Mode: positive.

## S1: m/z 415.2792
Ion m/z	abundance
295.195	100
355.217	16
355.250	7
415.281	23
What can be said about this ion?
Formula candidates: C21H39N2O6+ (score 0.19, explains 73%). Eluted at 2.2 min.

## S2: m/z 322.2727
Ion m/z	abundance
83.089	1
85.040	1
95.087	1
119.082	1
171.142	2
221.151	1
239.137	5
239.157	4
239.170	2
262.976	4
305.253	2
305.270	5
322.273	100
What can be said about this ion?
The ion is C20H36NO2+. Eluted at 2.3 min.

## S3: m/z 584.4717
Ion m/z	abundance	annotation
89.062	6
133.087	14	C6H13O3+
177.113	8	C8H17O4+
221.139	2	C10H21O5+
283.175	2	C12H27O7+
327.202	3	C14H31O8+
371.228	51	C16H35O9+
526.377	6
567.448	9	C30H63O9+ (NH3 lost)
584.473	100	C30H66NO9+ (precursor)
What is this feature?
Tentatively CCCCCCCCCCCCCCOCCOCCOCCOCCOCCOCCOCCOCCO or a related isomer (C30H62O9, [M+NH4]+). Likely class: Organooxygen compounds. (p = 0.51). Eluted at 2.3 min.
Chance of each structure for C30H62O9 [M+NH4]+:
CCCCCCCCCCCCCCOCCOCCOCCOCCOCCOCCOCCOCCO, p=0.39
CCCCCCCCCCCCC(C)OCCOCCOCCOCCOCCOCCOCCOCCO (in silico), p=0.05
other, p=0.56

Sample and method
Study design: Plasma untargeted metabolomics and lipidomics of scleroderma patients at low or high risk of pulmonary arterial hypertension (PAH) compared with healthy controls. High-risk patients underwent catheterization and were classed as normal, borderline or PAH. Blood was drawn at rest and at peak exercise.
This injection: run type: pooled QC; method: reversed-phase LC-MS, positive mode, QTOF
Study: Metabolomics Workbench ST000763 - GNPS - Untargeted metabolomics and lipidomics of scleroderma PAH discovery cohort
Keywords: Metabolomics Workbench, ST000763, MS analysis
